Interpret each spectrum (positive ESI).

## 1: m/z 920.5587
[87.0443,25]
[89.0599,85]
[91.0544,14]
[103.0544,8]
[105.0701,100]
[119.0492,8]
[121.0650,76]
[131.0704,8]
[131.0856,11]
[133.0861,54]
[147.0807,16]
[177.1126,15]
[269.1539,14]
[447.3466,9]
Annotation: C46H82NO17+; most likely C46H78O17 as [M+NH4]+. No structure assigned. Elutes at 11.1 min.
Peak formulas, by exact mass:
447.3466 = C28H47O4+
269.1539 = C18H21O2+
177.1126 = C8H17O4+
147.0807 = C10H11O+
133.0861 = C6H13O3+
131.0856 = C10H11+
131.0704 = C6H11O3+
121.0650 = C8H9O+
119.0492 = C8H7O+
105.0701 = C8H9+
103.0544 = C8H7+
91.0544 = C7H7+
89.0599 = C4H9O2+
87.0443 = C4H7O2+

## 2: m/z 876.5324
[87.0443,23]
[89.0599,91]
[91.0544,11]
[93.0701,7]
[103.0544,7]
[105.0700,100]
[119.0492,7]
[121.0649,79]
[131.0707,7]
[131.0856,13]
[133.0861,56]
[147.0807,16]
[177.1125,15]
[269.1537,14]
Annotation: C44H78NO16+; most likely C44H74O16 as [M+NH4]+. No structure assigned. Elutes at 11.1 min.
Peak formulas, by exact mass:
269.1537 = C18H21O2+
177.1125 = C8H17O4+
147.0807 = C10H11O+
133.0861 = C6H13O3+
131.0856 = C10H11+
131.0707 = C6H11O3+
121.0649 = C8H9O+
119.0492 = C8H7O+
105.0700 = C8H9+
103.0544 = C8H7+
93.0701 = C7H9+
91.0544 = C7H7+
89.0599 = C4H9O2+
87.0443 = C4H7O2+

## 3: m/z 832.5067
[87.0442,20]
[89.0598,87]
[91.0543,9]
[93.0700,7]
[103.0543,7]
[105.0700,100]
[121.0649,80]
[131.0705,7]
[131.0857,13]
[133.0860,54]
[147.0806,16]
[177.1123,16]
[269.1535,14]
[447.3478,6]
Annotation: C42H74NO15+; most likely C42H70O15 as [M+NH4]+. No structure assigned. Elutes at 11.1 min.
Peak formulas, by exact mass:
447.3478 = C28H47O4+
269.1535 = C18H21O2+
177.1123 = C8H17O4+
147.0806 = C10H11O+
133.0860 = C6H13O3+
131.0857 = C10H11+
131.0705 = C6H11O3+
121.0649 = C8H9O+
105.0700 = C8H9+
103.0543 = C8H7+
93.0700 = C7H9+
91.0543 = C7H7+
89.0598 = C4H9O2+
87.0442 = C4H7O2+

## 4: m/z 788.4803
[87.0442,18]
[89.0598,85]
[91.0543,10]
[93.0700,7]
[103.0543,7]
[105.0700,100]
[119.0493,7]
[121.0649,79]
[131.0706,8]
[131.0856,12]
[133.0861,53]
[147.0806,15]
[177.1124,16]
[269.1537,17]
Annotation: C40H70NO14+; most likely C40H66O14 as [M+NH4]+. No structure assigned. Elutes at 11.1 min.
Peak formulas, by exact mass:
269.1537 = C18H21O2+
177.1124 = C8H17O4+
147.0806 = C10H11O+
133.0861 = C6H13O3+
131.0856 = C10H11+
131.0706 = C6H11O3+
121.0649 = C8H9O+
119.0493 = C8H7O+
105.0700 = C8H9+
103.0543 = C8H7+
93.0700 = C7H9+
91.0543 = C7H7+
89.0598 = C4H9O2+
87.0442 = C4H7O2+

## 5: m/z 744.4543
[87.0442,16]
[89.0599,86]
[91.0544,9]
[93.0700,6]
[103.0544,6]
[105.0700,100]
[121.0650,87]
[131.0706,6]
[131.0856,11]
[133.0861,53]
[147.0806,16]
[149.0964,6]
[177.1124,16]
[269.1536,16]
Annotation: C38H66NO13+; most likely C38H62O13 as [M+NH4]+. No structure assigned. Elutes at 11.2 min.
Peak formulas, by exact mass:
269.1536 = C18H21O2+
177.1124 = C8H17O4+
149.0964 = C10H13O+
147.0806 = C10H11O+
133.0861 = C6H13O3+
131.0856 = C10H11+
131.0706 = C6H11O3+
121.0650 = C8H9O+
105.0700 = C8H9+
103.0544 = C8H7+
93.0700 = C7H9+
91.0544 = C7H7+
89.0599 = C4H9O2+
87.0442 = C4H7O2+

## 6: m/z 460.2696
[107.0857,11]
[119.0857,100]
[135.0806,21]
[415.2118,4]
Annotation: Candidate ion formulas, none certain: C26H38NO6+ (100% of fragment height). If C26H38NO6+: fragments: 415.2118 C24H31O6+, 135.0806 C9H11O+, 119.0857 C9H11+, 107.0857 C8H11+. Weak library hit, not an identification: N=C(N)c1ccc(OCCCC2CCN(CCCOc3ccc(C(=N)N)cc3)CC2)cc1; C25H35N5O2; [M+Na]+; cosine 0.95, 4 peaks. Elutes at 11.2 min.

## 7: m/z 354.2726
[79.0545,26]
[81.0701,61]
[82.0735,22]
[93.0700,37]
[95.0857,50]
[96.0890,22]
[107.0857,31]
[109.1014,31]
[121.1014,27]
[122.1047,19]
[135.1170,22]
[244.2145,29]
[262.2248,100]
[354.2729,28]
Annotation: Ion formula C21H37O4+; adduct and structure open. The selected precursor is its M+1 isotope peak. Elutes at 11.2 min.

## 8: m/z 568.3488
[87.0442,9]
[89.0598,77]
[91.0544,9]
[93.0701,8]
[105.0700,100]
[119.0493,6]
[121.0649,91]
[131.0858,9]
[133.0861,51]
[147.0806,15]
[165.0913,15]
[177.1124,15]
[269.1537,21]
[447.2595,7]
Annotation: C30H50NO9+; most likely C30H46O9 as [M+NH4]+. No structure assigned. Elutes at 11.2 min.
Peak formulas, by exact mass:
447.2595 = C22H39O9+
269.1537 = C18H21O2+
177.1124 = C8H17O4+
165.0913 = C10H13O2+
147.0806 = C10H11O+
133.0861 = C6H13O3+
131.0858 = C10H11+
121.0649 = C8H9O+
119.0493 = C8H7O+
105.0700 = C8H9+
93.0701 = C7H9+
91.0544 = C7H7+
89.0598 = C4H9O2+
87.0442 = C4H7O2+
Ranked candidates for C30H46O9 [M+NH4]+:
CC(c1ccccc1)c1ccc(OCCOCCOCCOCCOCCOCCOCCOCCO)cc1 (in silico) (0.10)
other (0.90)

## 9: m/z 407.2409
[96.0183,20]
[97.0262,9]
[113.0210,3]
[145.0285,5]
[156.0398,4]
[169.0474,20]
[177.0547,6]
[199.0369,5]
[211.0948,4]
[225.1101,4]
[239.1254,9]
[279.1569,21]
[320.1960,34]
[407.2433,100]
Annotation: C21H36NaO6+; most likely C21H36O6 as [M+Na]+. No structure assigned. This scan alone may not settle the call. Elutes at 11.2 min.
Peak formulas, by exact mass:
407.2433 = C21H36NaO6+ precursor
279.1569 = C14H24NaO4+
239.1254 = C11H20NaO4+
225.1101 = C10H18NaO4+
211.0948 = C9H16NaO4+
177.0547 = C10H9O3+
169.0474 = C6H10NaO4+
145.0285 = C9H5O2+
113.0210 = C3H6NaO3+
97.0262 = C3H6NaO2+

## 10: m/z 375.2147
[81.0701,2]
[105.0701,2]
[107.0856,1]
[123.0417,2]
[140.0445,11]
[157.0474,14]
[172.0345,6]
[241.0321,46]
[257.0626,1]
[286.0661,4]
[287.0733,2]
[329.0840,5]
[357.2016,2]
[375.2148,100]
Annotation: C20H32NaO5+; most likely C20H32O5 as [M+Na]+. No structure assigned. Elutes at 11.3 min.

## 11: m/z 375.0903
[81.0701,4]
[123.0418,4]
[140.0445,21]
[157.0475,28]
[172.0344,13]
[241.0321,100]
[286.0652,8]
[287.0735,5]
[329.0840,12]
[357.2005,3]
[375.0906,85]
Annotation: C13H20NaO11+; most likely C13H20O11 as [M+Na]+. No structure assigned. Elutes at 11.3 min.
Peak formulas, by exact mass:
375.0906 = C13H20NaO11+ precursor
329.0840 = C12H18NaO9+ (CH2O2 lost)
287.0735 = C10H16NaO8+ (C3H4O3 lost)
241.0321 = C8H10NaO7+
157.0475 = C5H10NaO4+
123.0418 = C5H8NaO2+

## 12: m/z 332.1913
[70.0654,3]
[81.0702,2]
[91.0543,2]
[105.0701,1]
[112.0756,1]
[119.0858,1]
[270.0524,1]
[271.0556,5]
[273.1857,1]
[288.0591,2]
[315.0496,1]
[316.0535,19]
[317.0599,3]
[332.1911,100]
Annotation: Low-mass fragments fit 119.0858 C9H11+, 105.0701 C8H9+, 91.0543 C7H7+, 81.0702 C6H9+, 70.0654 C4H8N+. Elutes at 11.4 min.

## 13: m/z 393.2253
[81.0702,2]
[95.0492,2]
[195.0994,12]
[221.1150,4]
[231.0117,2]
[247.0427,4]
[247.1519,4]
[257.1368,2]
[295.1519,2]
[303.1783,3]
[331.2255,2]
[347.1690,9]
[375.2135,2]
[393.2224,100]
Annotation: Low-mass fragments fit 95.0492 C6H7O+, 81.0702 C6H9+. Elutes at 11.4 min.

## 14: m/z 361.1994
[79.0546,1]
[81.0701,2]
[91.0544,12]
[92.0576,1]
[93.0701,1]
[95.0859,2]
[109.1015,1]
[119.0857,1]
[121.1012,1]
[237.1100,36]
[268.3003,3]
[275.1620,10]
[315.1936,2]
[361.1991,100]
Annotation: Ion formula probably C19H30NaO5+. Another ion of the same compound would help confirm this. Elutes at 11.5 min.
Peak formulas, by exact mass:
361.1991 = C19H30NaO5+ precursor
315.1936 = C18H28NaO3+ (CH2O2 lost)
275.1620 = C15H24NaO3+ (C4H6O2 lost)
237.1100 = C11H18NaO4+
121.1012 = C9H13+
119.0857 = C9H11+
95.0859 = C7H11+
93.0701 = C7H9+
91.0544 = C7H7+
81.0701 = C6H9+

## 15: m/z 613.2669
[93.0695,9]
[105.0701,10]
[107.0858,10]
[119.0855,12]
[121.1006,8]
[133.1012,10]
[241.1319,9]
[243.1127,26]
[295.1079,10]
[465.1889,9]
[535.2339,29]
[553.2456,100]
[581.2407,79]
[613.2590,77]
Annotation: Mass differences fit CH4O to 581.2407, C2H4O2 to 553.2456. Low-mass fragments fit 133.1012 C10H13+, 121.1006 C9H13+, 119.0855 C9H11+, 107.0858 C8H11+, 105.0701 C8H9+, 93.0695 C7H9+. Elutes at 11.5 min.

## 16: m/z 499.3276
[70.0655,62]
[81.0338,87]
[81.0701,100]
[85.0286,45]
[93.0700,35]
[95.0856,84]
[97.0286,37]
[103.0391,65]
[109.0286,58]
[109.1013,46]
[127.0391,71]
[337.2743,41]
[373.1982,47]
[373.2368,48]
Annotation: Mass differences fit C6H10O5 to 337.2743. Low-mass fragments fit 127.0391 C6H7O3+, 109.1013 C8H13+, 109.0286 C6H5O2+, 103.0391 C4H7O3+, 97.0286 C5H5O2+, 95.0856 C7H11+, 93.0700 C7H9+, 85.0286 C4H5O2+, 81.0701 C6H9+, 81.0338 C5H5O+, 70.0655 C4H8N+. Often a marker: 70.0655 (proline immonium); isomers are possible. Candidate ion formulas, none certain: C28H43N4O4+ (100% of fragment height). Elutes at 11.5 min.

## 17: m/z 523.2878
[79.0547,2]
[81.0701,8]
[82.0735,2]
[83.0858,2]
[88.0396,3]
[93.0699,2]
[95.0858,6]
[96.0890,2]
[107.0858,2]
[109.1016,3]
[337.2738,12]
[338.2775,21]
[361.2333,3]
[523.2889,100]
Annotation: Low-mass fragments fit 109.1016 C8H13+, 107.0858 C8H11+, 95.0858 C7H11+, 93.0699 C7H9+, 88.0396 C3H6NO2+, 83.0858 C6H11+, 81.0701 C6H9+, 79.0547 C6H7+. Elutes at 11.5 min.

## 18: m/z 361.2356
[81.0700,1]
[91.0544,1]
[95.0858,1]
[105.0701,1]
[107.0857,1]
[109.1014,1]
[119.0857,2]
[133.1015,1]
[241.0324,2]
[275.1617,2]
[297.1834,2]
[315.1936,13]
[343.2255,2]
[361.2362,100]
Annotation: C20H34NaO4+; most likely C20H34O4 as [M+Na]+. No structure assigned. Likely class: Prenol lipids. Elutes at 11.6 min.
Peak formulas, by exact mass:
361.2362 = C20H34NaO4+ precursor
343.2255 = C20H32NaO3+ (H2O lost)
315.1936 = C18H28NaO3+ (C2H6O lost)
275.1617 = C15H24NaO3+ (C5H10O lost)
133.1015 = C10H13+
119.0857 = C9H11+
109.1014 = C8H13+
107.0857 = C8H11+
105.0701 = C8H9+
95.0858 = C7H11+
91.0544 = C7H7+
81.0700 = C6H9+

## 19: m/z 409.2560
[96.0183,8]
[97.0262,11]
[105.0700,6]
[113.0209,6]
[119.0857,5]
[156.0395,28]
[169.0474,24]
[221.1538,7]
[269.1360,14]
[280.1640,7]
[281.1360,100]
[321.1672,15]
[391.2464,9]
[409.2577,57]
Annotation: Ion formula probably C21H38NaO6+. This scan alone may not settle the call. Elutes at 11.8 min.
Peak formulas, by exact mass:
409.2577 = C21H38NaO6+ precursor
391.2464 = C21H36NaO5+ (H2O lost)
321.1672 = C16H26NaO5+ (C5H12O lost)
281.1360 = C13H22NaO5+
269.1360 = C12H22NaO5+
221.1538 = C14H21O2+
169.0474 = C6H10NaO4+
119.0857 = C9H11+
113.0209 = C3H6NaO3+
105.0700 = C8H9+
97.0262 = C3H6NaO2+
Ranked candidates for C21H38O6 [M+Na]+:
CCC1OC(=O)C(C)CCCC(C)(OC)CC(C)C(=O)C(C)C(O)C1(C)O (0.07)
CCC1OC(=O)C(C)CC(C)CC(OC)CC(C)C(=O)C(C)C(O)C1(C)O (0.04)
other (0.89)

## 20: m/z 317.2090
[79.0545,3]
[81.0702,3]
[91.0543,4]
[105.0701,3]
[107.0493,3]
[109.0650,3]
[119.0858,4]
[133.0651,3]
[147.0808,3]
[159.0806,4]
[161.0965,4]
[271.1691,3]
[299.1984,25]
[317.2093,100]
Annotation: Ion formula probably C18H30NaO3+. Elutes at 11.8 min.
Peak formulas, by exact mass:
317.2093 = C18H30NaO3+ precursor
299.1984 = C18H28NaO2+ (H2O lost)
161.0965 = C11H13O+
159.0806 = C11H11O+
147.0808 = C10H11O+
133.0651 = C9H9O+
119.0858 = C9H11+
109.0650 = C7H9O+
107.0493 = C7H7O+
105.0701 = C8H9+
91.0543 = C7H7+
81.0702 = C6H9+
79.0545 = C6H7+

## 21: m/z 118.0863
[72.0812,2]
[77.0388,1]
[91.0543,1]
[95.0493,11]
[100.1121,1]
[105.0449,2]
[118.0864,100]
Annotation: Ion formula probably C5H12NO2+. May be an in-source fragment. Elutes at 11.9 min.

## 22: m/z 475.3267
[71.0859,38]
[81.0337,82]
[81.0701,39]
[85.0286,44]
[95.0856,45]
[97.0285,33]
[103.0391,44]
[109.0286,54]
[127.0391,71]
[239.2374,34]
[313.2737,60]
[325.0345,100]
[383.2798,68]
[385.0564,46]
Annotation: Mass differences fit C6H10O5 to 313.2737. Low-mass fragments fit 127.0391 C6H7O3+, 109.0286 C6H5O2+, 103.0391 C4H7O3+, 97.0285 C5H5O2+, 95.0856 C7H11+, 85.0286 C4H5O2+, 81.0701 C6H9+, 81.0337 C5H5O+, 71.0859 C5H11+. Elutes at 11.9 min.

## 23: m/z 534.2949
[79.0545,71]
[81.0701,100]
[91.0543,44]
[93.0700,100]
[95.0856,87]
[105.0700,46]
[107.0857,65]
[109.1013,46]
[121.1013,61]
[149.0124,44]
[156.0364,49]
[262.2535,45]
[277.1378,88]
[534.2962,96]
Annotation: Low-mass fragments fit 121.1013 C9H13+, 109.1013 C8H13+, 107.0857 C8H11+, 105.0700 C8H9+, 95.0856 C7H11+, 93.0700 C7H9+, 91.0543 C7H7+, 81.0701 C6H9+, 79.0545 C6H7+. Often a marker: 91.0543 (benzyl or tropylium); isomers are possible. Elutes at 11.9 min.

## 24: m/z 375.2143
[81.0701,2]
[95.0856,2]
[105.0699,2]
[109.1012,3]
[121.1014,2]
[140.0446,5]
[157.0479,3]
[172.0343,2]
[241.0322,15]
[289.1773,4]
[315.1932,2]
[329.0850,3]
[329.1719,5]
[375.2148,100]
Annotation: C20H32NaO5+; most likely C20H32O5 as [M+Na]+. No structure assigned. Elutes at 12.0 min.
Peak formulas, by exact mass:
375.2148 = C20H32NaO5+ precursor
329.1719 = C18H26NaO4+ (C2H6O lost)
315.1932 = C18H28NaO3+ (C2H4O2 lost)
289.1773 = C16H26NaO3+ (C4H6O2 lost)
157.0479 = C5H10NaO4+
121.1014 = C9H13+
109.1012 = C8H13+
105.0699 = C8H9+
95.0856 = C7H11+
81.0701 = C6H9+

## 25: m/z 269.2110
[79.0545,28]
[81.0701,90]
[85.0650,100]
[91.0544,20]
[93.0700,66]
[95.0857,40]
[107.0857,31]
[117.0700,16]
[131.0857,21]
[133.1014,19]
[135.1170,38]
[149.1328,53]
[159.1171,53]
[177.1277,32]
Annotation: Ion formula probably C16H29O3+. Elutes at 12.1 min.
Peak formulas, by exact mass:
149.1328 = C11H17+
135.1170 = C10H15+
133.1014 = C10H13+
131.0857 = C10H11+
117.0700 = C9H9+
107.0857 = C8H11+
95.0857 = C7H11+
93.0700 = C7H9+
91.0544 = C7H7+
85.0650 = C5H9O+
81.0701 = C6H9+
79.0545 = C6H7+

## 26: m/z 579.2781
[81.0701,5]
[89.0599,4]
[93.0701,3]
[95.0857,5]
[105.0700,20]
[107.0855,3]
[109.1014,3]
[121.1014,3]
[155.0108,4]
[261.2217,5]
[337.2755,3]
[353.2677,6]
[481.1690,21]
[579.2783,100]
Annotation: Ion formula probably C28H44NaO11+. Elutes at 12.1 min.
Peak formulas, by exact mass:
579.2783 = C28H44NaO11+ precursor
481.1690 = C21H30NaO11+ (C7H14 lost)
337.2755 = C21H37O3+
261.2217 = C18H29O+
121.1014 = C9H13+
109.1014 = C8H13+
107.0855 = C8H11+
105.0700 = C8H9+
95.0857 = C7H11+
93.0701 = C7H9+
89.0599 = C4H9O2+
81.0701 = C6H9+

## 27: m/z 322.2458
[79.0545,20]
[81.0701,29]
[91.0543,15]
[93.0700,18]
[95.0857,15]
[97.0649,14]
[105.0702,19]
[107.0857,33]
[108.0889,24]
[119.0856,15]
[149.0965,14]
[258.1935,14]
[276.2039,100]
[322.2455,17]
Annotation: Ion formula C20H33O3+; adduct and structure open. The selected precursor is its M+1 isotope peak. Elutes at 12.1 min.

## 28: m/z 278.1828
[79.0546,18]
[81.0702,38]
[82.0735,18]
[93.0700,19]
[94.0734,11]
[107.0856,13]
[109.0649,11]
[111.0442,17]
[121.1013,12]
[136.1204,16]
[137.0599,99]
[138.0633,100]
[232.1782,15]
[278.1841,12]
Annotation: Ion formula probably C17H25O3+. The selected precursor is its M+1 isotope peak. Elutes at 12.1 min.

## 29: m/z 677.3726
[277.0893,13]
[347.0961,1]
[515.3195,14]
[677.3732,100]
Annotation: Ion formula probably C31H58NaO14+. Elutes at 12.2 min.
Peak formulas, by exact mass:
677.3732 = C31H58NaO14+ precursor
515.3195 = C25H48NaO9+
277.0893 = C9H18NaO8+

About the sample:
Study organism: Solanum lycopersicum
Acquired on: Q Exactive
Study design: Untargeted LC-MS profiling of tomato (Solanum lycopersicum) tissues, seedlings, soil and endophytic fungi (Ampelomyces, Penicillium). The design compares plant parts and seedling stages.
Extract: methanol-water (1:1)
Method: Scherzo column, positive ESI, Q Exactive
Material: soil
Data set: Tomato Endophyte Positive Mode
